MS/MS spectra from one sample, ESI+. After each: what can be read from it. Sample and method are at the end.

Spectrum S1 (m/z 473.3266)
189.165=100 <C14H21+>, 189.091=94 <C12H13O2+>, 109.102=74, 95.086=63 <C7H11+>, 191.179=60 <C14H23+>, 177.162=57, 187.146=55, 137.133=53, 121.101=52, 175.147=50, 163.147=47 <C12H19+>, 215.177=45, 205.194=43, 203.179=42 <C15H23+>, 147.115=42, 145.101=41, 185.132=39 <C14H17+>, 149.130=38
Interpretation: The ion is C29H45O5+. This scan alone may not settle the call. Retention 6.7 min.

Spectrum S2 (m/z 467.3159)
149.060=100 <C9H9O2+>, 163.077=19, 189.164=18 <C14H21+>, 135.080=15 <C9H11O+>, 467.315=15 <precursor>, 109.100=14, 257.223=12, 187.150=11, 303.229=11, 95.086=10 <C7H11+>, 159.117=10 <C12H15+>, 147.116=10 <C11H15+>, 161.132=9 <C12H17+>, 121.103=9, 177.164=8 <C13H21+>, 231.141=8, 451.313=8, 135.116=8
Interpretation: Best ion formula, uncertain: C30H43O4+. This scan alone may not settle the call. Retention 6.7 min.

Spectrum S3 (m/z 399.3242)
191.179=100 <C14H23+>, 135.116=54, 147.116=51 <C11H15+>, 195.137=45 <C12H19O2+>, 121.101=43, 177.127=40 <C12H17O+>, 133.102=37, 149.133=37 <C11H17+>, 161.132=35 <C12H17+>, 95.086=35 <C7H11+>, 107.085=34 <C8H11+>, 203.179=31 <C15H23+>, 119.086=29, 207.137=24 <C13H19O2+>, 163.145=24, 109.100=23, 175.147=20 <C13H19+>, 189.160=19
Interpretation: Best ion formula, uncertain: C27H43O2+. This scan alone may not settle the call. Retention 6.8 min.

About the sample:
Organism or sample type: Atta texana
MS platform: maXis
Study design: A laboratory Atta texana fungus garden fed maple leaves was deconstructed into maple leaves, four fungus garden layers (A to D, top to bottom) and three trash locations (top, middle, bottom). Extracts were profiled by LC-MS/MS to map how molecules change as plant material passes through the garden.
Sample: material: fungus garden; setting: fungus garden layer D; extract: dichloromethane-methanol (2:1); method: C18 reversed phase LC, maXis Q-TOF, ESI positive
Project: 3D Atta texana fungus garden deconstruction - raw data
